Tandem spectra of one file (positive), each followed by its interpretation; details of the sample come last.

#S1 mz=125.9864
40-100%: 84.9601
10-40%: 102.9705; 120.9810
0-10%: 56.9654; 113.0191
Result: Likely calcium adduct ion: CaC3H4NO2+. Confidence 0.65. RT 25.9 min.

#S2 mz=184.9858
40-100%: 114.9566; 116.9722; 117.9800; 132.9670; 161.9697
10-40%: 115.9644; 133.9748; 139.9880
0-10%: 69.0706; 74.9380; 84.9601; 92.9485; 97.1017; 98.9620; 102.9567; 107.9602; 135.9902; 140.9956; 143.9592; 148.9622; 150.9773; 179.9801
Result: Reads as inorganic or metal-containing ion. Confidence 0.80. RT 25.8 min.

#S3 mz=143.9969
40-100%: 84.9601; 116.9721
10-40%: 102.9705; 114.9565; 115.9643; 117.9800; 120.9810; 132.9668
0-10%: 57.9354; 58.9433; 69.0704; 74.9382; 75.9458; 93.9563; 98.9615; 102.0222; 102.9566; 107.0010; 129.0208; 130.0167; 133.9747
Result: Reads as inorganic or metal-containing ion. Confidence 0.80. RT 25.8 min.

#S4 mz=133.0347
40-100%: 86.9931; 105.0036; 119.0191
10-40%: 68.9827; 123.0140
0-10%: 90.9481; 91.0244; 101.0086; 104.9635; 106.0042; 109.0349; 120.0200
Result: Likely magnesium adduct ion: MgC3H9O4+. Confidence 0.97. RT 25.8 min.

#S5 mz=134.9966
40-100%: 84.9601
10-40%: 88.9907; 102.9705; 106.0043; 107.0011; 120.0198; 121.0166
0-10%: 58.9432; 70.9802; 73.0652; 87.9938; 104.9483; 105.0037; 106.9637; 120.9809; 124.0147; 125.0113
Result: Likely calcium adduct ion: CaC2H7O4+. Confidence 0.91. RT 25.8 min.

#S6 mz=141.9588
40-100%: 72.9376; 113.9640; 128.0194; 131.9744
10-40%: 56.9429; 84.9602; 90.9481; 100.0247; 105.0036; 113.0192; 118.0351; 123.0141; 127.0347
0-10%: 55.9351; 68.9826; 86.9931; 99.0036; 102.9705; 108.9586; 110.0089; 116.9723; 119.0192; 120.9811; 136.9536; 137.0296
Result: Likely iron adduct ion: FeC3H4NO2+. Confidence 0.93. RT 25.8 min.

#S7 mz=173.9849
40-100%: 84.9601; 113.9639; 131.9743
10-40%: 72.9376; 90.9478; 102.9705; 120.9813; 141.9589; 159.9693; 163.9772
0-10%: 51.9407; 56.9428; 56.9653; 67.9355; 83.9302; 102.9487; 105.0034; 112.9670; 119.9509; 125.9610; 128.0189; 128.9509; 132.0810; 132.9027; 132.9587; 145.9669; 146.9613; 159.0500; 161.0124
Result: Reads as inorganic or metal-containing ion. Confidence 0.80. RT 25.8 min.

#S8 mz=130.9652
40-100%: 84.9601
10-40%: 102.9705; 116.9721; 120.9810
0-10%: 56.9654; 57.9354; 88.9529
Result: Reads as inorganic or metal-containing ion. Confidence 0.80. RT 25.9 min.

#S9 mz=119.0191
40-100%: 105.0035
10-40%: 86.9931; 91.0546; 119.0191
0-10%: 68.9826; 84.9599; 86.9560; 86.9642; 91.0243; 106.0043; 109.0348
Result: Likely magnesium adduct ion: MgC2H7O4+. Confidence 0.97. RT 25.9 min.

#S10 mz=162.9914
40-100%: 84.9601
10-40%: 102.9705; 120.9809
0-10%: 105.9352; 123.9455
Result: Reads as inorganic or metal-containing ion. Confidence 0.80. RT 25.8 min.

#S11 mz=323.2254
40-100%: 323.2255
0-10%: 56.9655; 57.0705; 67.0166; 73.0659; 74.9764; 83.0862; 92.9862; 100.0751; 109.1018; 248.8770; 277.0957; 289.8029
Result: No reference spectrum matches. No confident formula. Fragments with one fitting formula: 109.1018 C8H13+, 83.0862 C6H11+, 57.0705 C4H9+. RT 25.8 min.

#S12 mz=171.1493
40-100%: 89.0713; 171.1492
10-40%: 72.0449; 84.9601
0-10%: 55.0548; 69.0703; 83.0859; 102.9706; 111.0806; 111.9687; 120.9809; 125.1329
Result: [M+H]+ of C9H18N2O; best candidate, uncertain: 3-Cyclohexyl-1,1-dimethylurea, CN(C)C(=O)NC1CCCCC1. Confidence 0.62. RT 25.8 min.
Peaks:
m/z 55.0548 C4H7+ loss of C5H12N2O
m/z 69.0703 C5H9+ loss of C4H10N2O
m/z 72.0449 C3H6NO+ loss of C6H13N
m/z 83.0859 C6H11+ loss of C3H8N2O
m/z 89.0713 C3H9N2O+ loss of C6H10
m/z 171.1492 C9H19N2O+ precursor
Chance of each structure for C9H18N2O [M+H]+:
3-Cyclohexyl-1,1-dimethylurea, CN(C)C(=O)NC1CCCCC1 0.62
not listed 0.38

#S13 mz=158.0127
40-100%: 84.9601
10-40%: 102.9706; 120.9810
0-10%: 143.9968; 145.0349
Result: Likely calcium adduct ion: CaC4H8NO3+. Confidence 0.67. RT 25.8 min.

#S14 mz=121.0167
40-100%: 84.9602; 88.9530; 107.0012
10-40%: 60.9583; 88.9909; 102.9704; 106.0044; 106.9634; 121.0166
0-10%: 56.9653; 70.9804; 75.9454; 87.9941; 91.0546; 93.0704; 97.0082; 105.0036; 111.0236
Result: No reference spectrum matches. No confident formula. Mass differences fit CH4O to 88.9909. RT 25.8 min.

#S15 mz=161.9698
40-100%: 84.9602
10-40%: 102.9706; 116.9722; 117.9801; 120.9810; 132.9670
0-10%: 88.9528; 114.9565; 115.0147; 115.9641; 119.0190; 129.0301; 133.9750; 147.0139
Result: Reads as inorganic or metal-containing ion. Confidence 0.80. RT 25.8 min.

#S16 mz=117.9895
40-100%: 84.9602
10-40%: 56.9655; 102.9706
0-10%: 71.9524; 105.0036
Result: Reads as inorganic or metal-containing ion. Confidence 0.80. RT 25.8 min.

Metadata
Species: Pavona decussata
Mass spectrometer: ThermoTM Q-ExactiveTM mass spectrometer
Preparation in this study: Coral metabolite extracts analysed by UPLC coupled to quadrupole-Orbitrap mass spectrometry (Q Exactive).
Material: coral
Dataset: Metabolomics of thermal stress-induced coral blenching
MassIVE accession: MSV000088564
